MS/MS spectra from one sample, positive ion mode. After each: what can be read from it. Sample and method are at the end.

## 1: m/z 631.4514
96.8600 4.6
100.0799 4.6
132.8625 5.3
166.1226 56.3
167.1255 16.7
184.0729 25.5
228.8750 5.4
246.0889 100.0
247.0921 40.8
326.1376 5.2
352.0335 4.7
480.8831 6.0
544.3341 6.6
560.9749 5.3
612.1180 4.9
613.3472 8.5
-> Ion formula probably C33H63N2O9+. Another ion of the same compound would help confirm this. Confidence 0.79. Eluted at 16.4 min.
Assigned peaks: 166.1226 = C10H16NO+; 184.0729 = C9H12O4+•; 246.0889 = C14H14O4+•; 326.1376 = C19H20NO4+

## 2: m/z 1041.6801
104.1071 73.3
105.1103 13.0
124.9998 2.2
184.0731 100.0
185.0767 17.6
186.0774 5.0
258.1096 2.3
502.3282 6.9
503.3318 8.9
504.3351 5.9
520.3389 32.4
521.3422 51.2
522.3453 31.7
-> Ion formula probably C52H101N2O14P2+. The selected precursor is its M+2 isotope peak. Confidence 0.72. Eluted at 16.4 min.

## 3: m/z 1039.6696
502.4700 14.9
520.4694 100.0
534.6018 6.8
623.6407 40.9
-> Ion formula probably C52H101N2O14P2+. A better scan would help confirm this. Some main peaks are unassigned, so the spectrum may be mixed. Eluted at 16.6 min.

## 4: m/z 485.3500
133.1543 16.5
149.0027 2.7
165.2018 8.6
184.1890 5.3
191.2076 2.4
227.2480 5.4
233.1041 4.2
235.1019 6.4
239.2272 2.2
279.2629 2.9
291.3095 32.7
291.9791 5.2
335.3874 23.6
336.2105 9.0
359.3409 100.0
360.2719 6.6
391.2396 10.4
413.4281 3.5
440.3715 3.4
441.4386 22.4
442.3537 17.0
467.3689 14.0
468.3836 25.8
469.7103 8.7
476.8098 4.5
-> The ion is C27H49O7+. A better scan would help confirm this. Some main peaks are unassigned, so the spectrum may be mixed. Eluted at 16.7 min.

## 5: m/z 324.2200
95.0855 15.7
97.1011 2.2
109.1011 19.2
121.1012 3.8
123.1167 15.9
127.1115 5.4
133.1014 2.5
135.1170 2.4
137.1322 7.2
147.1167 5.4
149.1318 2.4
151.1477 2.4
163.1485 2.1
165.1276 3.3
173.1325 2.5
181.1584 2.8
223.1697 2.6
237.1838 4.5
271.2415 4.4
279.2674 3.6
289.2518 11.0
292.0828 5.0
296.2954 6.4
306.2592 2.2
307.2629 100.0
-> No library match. Formula: undetermined. Low-mass fragments fit 147.1167 C11H15+, 137.1322 C10H17+, 123.1167 C9H15+, 109.1011 C8H13+, 95.0855 C7H11+. Eluted at 16.8 min.

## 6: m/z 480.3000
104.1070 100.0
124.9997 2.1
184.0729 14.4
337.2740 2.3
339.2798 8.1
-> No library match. Ranked ion formulas (unconfirmed): C23H48NO5P2+, score 0.09. Low-mass fragments fit 104.1070 C5H14NO+. Commonly read as 104.1070 (choline), though other structures fit. Eluted at 17.1 min.

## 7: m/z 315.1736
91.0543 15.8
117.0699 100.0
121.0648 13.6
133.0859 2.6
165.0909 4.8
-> Ion formula probably C23H23O+. Confidence 0.78. Eluted at 17.1 min.
Assigned peaks: 91.0543 = C7H7+; 117.0699 = C9H9+ (C14H14O lost); 121.0648 = C8H9O+ (C15H14 lost)

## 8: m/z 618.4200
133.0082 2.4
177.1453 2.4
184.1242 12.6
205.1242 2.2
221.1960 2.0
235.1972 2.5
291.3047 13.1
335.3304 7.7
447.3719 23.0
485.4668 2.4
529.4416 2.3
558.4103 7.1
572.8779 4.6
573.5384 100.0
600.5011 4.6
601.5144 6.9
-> The ion is C32H60NO10+. A better scan would help confirm this. Some main peaks are unassigned, so the spectrum may be mixed. Eluted at 17.2 min.

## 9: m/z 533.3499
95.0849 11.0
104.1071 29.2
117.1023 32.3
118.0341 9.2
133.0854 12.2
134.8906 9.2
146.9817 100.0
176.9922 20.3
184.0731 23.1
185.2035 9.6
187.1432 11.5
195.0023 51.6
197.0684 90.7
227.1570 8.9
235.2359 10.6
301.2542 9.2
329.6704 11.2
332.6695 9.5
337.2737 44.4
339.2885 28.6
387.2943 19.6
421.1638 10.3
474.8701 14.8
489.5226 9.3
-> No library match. Formula: undetermined. Losses from the precursor: C6H10O4 to 387.2943. Low-mass fragments fit 117.1023 C5H13N2O+, 104.1071 C5H14NO+. Commonly read as 104.1071 (choline), though other structures fit. Eluted at 17.2 min.

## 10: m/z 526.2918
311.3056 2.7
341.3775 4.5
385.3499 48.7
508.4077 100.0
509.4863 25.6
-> The ion is C27H45NO7P+. A better scan would help confirm this. Some main peaks are unassigned, so the spectrum may be mixed. Eluted at 17.3 min.

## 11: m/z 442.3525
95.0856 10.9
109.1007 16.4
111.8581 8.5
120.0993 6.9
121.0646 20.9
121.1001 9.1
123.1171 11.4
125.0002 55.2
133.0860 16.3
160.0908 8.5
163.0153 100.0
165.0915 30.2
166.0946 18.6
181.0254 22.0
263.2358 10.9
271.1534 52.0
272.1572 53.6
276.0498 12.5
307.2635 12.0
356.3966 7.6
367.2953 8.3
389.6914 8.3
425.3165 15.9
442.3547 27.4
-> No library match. Formula: undetermined. Low-mass fragments fit 123.1171 C9H15+, 109.1007 C8H13+, 95.0856 C7H11+. Eluted at 17.5 min.

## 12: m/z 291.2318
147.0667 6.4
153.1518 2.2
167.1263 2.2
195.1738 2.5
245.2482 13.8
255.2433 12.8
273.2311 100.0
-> The ion is C19H31O2+. A better scan would help confirm this. Some main peaks are unassigned, so the spectrum may be mixed. Eluted at 18.0 min.

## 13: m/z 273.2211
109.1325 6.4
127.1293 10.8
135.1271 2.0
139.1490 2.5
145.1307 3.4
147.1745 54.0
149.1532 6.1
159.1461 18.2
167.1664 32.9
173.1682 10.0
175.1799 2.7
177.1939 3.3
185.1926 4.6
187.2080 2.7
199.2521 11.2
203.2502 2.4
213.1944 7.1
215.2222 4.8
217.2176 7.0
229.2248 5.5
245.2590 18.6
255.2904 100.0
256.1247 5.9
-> The ion is C19H29O+. A better scan would help confirm this. Some main peaks are unassigned, so the spectrum may be mixed. Eluted at 18.0 min.

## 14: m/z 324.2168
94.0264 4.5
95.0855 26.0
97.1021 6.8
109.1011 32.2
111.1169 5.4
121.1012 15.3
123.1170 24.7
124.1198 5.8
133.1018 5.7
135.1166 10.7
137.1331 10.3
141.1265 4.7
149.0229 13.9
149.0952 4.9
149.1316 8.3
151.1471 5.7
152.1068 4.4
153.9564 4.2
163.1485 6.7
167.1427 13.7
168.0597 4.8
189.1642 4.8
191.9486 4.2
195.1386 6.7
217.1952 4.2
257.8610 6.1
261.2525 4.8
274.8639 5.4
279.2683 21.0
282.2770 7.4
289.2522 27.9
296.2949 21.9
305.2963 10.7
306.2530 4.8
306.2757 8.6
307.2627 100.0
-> Ion formula probably C18H30NO4+. Eluted at 18.1 min.

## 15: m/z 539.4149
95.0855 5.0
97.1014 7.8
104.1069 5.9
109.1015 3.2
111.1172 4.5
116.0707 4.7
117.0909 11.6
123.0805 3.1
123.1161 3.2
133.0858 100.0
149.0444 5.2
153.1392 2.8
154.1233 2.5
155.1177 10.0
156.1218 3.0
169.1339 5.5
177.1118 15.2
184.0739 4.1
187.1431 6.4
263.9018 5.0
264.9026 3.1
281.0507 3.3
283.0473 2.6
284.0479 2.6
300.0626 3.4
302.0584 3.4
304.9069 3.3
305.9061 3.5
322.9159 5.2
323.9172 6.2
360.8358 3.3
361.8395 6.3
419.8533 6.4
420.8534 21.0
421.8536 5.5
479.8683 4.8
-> C28H59O9+; most likely C28H58O9 as [M+H]+. No structure assigned. Confidence 0.88. Eluted at 18.2 min.
Structure candidates for C28H58O9 [M+H]+, most likely first: Octaethylene glycol monododecyl ether, CCCCCCCCCCCCOCCOCCOCCOCCOCCOCCOCCOCCO, p=0.46; CCCCCCOCCOCCOCCOCCOCCOCCOCCOCCOCCCCCC, p=0.07; CCCCCCCCCCCC(O)OCCOCCOCCOCCOCCOCCOCCOCC, p=0.05; CCCCCCCCCCCCC(O)COCCOCCOCCOCCOCCOCCOCCO, p=0.05; other, p=0.37
Assigned peaks: 95.0855 = C7H11+; 97.1014 = C7H13+; 111.1172 = C8H15+; 117.0909 = C6H13O2+; 133.0858 = C6H13O3+; 149.0444 = C5H9O5+; 177.1118 = C8H17O4+

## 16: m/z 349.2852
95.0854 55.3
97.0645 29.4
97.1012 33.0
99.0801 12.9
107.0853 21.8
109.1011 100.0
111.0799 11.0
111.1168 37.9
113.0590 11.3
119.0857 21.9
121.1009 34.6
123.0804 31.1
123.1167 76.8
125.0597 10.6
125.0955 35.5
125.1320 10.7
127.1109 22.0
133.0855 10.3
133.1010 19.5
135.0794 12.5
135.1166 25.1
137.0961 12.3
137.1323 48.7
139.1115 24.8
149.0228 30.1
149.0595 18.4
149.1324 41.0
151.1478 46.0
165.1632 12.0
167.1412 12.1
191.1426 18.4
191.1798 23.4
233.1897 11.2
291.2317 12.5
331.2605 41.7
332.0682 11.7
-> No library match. Ranked ion formulas (unconfirmed): C21H37N2O2+, score 0.13. Low-mass fragments fit 165.1632 C12H21+, 151.1478 C11H19+, 149.1324 C11H17+, 137.1323 C10H17+, 135.1166 C10H15+, 133.1010 C10H13+, 125.1320 C9H17+, 123.1167 C9H15+, 121.1009 C9H13+, 119.0857 C9H11+, 111.1168 C8H15+, 109.1011 C8H13+, 107.0853 C8H11+, 97.1012 C7H13+, 95.0854 C7H11+. Eluted at 18.2 min.

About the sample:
Species: Mus musculus; MERS coronavirus
Mass spectrometer: LTQ Orbitrap Velos
Strain: C57BL/6J-hDPP4
Material: lung
Treatment: icMERS-CoV MA1 infection, 5x10^6 pfu
Method: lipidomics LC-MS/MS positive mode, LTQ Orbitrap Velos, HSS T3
Dose: 5x10^6 pfu
Time: day 4
Study: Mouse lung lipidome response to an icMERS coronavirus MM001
